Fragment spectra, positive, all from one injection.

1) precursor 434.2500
84.0453 39 C4H6NO+
86.0965 49 C5H12N+
98.0602 12 C5H8NO+
126.0555 100 C6H8NO2+
138.0552 11 C7H8NO2+
179.1182 10 C10H15N2O+
180.1012 14
204.0858 17
228.0631 11 C8H10N3O5+
231.1719 86 C11H23N2O3+
232.1756 14
432.2451 12
432.2931 19
434.2504 20
ID: Likely formula C19H35N3O8 ([M+H]+, ion C19H36N3O8+). A better scan would help confirm this. Confidence 0.82. RT = 2.9 min

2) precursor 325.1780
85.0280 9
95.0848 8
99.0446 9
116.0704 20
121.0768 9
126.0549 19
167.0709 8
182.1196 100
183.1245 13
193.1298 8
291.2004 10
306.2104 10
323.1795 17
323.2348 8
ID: Formula candidates: C16H25N2O5+, score 0.58. The first would be C16H24N2O5 as [M+H]+. Assuming C16H25N2O5+: fragments: 182.1196 C10H16NO2+, 167.0709 C9H11O3+, 126.0549 C6H8NO2+, 121.0768 C7H9N2+, 116.0704 C5H10NO2+, 99.0446 C5H7O2+, 85.0280 C4H5O2+. RT = 3.1 min

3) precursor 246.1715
75.0446 12 C3H7O2+
83.0488 15 C5H7O+
86.0969 100 C5H12N+
111.0434 31
114.0555 48 C5H8NO2+
116.0714 13 C5H10NO2+
120.0846 12
131.0845 11
161.0815 18 C7H13O4+ (loss of C5H11N)
181.1249 25
191.1099 31
209.1222 17
211.1382 12
227.1263 28
ID: Best ion formula, uncertain: C12H24NO4+. Confidence 0.72. RT = 3.1 min

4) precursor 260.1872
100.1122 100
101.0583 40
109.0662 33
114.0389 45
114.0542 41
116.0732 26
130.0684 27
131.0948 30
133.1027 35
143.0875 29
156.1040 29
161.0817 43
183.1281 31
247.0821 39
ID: Best ion formula, uncertain: C13H26NO4+. This spectrum alone may not be enough to confirm it. Much of the strong signal is not assigned to this ion. RT = 3.4 min

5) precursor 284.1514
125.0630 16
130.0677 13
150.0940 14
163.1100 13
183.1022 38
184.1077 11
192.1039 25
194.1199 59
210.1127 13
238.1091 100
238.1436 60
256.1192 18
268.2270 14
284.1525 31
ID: Precursor loses C2H4 to 256.1192, C2H6O to 238.1091. RT = 3.4 min

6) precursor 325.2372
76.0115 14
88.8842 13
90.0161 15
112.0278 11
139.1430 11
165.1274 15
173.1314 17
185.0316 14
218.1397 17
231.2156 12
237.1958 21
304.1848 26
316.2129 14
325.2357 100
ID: Composition C17H34NaO4+; not identified further. Another ion of the same compound would help confirm this. Much of the strong signal is not assigned to this ion. RT = 5.8 min

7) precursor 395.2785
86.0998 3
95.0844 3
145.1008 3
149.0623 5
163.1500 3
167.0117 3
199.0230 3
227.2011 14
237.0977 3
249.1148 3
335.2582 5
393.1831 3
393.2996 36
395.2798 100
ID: Precursor loses C2H4O2 to 335.2582. Fragments with one fitting formula: 163.1500 C12H19+. RT = 7.4 min

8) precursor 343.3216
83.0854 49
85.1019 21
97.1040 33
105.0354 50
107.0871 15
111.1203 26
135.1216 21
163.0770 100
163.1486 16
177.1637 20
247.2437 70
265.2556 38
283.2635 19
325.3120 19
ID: Composition C21H43O3+; not identified further. RT = 7.6 min

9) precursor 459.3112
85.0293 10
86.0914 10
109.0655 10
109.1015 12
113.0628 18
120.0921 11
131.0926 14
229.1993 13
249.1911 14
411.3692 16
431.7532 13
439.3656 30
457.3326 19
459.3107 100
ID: Fragments with one fitting formula: 109.1015 C8H13+, 85.0293 C4H5O2+. RT = 7.8 min

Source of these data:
Species: Homo sapiens
Acquired on: maXis
Preparation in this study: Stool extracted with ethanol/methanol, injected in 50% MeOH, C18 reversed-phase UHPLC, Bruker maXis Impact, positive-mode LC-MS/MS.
Sample metadata: extract: ethanol extraction; recent antibiotic use: <6 months; clinical group: rotavirus vaccine non-responder; material: stool
Data set: CMI - UVA Fecal Metabolomics 10.11.2018
